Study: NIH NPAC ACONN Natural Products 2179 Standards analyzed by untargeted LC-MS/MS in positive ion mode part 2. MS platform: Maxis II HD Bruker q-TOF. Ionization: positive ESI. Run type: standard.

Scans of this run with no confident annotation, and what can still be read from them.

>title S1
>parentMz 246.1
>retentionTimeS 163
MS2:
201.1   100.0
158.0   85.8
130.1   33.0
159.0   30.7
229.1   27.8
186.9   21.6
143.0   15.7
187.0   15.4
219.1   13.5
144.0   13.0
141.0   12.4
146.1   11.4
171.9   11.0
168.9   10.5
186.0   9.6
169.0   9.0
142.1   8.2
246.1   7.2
[M+H]+ of C12H11N3O3; probably Dipyrimicin B, COc1cc(C(N)=O)nc(-c2ccccn2)c1O or a near isomer.
Chance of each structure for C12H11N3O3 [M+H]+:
- Dipyrimicin B, COc1cc(C(N)=O)nc(-c2ccccn2)c1O (43%)
- COc1c(O)cc(C(N)=O)nc1-c1ccccn1 (in silico) (7%)
- something else (50%)

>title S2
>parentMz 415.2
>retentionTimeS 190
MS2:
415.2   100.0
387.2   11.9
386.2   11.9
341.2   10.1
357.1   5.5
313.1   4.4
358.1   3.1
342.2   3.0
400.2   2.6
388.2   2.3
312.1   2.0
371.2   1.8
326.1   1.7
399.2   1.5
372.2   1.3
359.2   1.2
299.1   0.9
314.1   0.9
Ion formula probably C26H27N2O3+.

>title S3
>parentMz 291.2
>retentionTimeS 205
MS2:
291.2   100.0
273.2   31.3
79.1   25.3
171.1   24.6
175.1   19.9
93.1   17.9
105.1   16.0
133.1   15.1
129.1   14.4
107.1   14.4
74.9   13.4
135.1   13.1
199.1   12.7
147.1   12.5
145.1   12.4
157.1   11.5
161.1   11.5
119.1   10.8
Ion formula probably C18H27O3+.

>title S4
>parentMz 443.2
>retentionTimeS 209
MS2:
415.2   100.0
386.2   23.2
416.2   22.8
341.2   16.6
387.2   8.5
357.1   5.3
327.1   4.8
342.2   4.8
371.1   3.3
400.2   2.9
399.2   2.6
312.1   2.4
Ion formula probably C28H31N2O3+.

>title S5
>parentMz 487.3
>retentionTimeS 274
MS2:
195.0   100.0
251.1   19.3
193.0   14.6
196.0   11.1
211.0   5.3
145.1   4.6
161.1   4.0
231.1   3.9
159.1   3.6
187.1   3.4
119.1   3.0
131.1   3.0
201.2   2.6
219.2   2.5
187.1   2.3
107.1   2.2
Ion formula probably C28H39O7+.
Chance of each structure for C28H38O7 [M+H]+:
- Macrocarpal N, CC(=O)CCC1C(C2C(=O)CCC2(C)C(CC(C)C)c2c(O)c(C=O)c(O)c(C=O)c2O)C1(C)C (31%)
- CC(=O)CCC1C(C2CC(C)(C(CC(C)C)c3c(O)c(C=O)c(O)c(C=O)c3O)CC2=O)C1(C)C (4%)
- something else (65%)
